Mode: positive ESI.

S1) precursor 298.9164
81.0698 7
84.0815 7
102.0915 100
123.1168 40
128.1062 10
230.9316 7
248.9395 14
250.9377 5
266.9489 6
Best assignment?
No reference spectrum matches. No confident formula. By mass alone: 81.0698 C6H9+. Elutes at 0.8 min.

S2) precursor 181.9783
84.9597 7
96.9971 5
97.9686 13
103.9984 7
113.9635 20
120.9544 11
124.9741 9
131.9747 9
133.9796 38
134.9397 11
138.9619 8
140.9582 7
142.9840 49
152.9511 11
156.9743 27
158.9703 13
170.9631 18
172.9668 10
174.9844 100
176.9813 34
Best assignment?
Likely inorganic or metal-containing ion. Estimated probability 0.80. Elutes at 2.2 min.

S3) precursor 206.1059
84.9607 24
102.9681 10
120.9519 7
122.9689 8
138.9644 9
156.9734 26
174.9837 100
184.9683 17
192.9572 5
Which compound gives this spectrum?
Likely inorganic or metal-containing ion. Estimated probability 0.80. Elutes at 5.0 min.

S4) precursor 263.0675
103.0539 6 C8H7+
105.0700 31 C8H9+
130.9990 8
133.0646 100 C9H9O+
134.0699 13
170.9649 5
207.0301 11
225.0428 23
226.0441 6
234.9517 8
243.0540 80
244.0511 9
Annotation?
Ion C15H12NaO3+, likely [M+Na]+ of C15H12O3; structure open. This ion alone may not settle the call. Estimated probability 0.87. Elutes at 5.3 min.

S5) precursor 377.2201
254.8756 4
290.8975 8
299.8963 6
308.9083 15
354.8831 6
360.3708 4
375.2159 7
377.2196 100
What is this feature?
Ion formula C22H30N2NaO2+; adduct and structure open. This ion alone may not settle the call. Elutes at 5.5 min.

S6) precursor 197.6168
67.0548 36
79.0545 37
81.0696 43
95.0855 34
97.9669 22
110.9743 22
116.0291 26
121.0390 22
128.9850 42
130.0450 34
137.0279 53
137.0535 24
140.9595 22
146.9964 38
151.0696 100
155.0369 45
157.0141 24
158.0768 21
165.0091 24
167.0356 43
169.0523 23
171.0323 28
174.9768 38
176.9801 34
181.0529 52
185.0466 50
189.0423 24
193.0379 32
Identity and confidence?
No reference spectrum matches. No confident formula. Elutes at 6.5 min.

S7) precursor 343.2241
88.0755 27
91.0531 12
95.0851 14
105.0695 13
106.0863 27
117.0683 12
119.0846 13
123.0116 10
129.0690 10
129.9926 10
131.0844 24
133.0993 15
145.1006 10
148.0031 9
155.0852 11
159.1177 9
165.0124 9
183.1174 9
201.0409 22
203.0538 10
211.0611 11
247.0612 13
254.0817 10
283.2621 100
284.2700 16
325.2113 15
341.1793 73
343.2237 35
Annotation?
Best ion formula, uncertain: C20H32NaO3+. Much of the strong signal is not assigned to this ion. Elutes at 6.8 min.

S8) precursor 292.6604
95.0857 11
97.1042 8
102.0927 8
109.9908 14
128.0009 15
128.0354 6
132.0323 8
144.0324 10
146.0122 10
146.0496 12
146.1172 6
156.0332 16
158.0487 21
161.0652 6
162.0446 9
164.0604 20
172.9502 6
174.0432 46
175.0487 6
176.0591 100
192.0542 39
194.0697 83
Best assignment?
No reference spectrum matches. No confident formula. Elutes at 7.5 min.

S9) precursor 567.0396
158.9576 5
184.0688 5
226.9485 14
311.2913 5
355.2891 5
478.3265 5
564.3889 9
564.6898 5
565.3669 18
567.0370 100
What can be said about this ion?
Likely inorganic or metal-containing ion. A better scan would help confirm this. Estimated probability 0.78. Elutes at 8.9 min.

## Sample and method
Sample origin: Mus musculus
Instrument: impact
Preparation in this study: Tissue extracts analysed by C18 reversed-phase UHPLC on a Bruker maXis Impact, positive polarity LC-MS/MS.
Material: vagina
Method: C18 RP-UHPLC positive maXis Impact
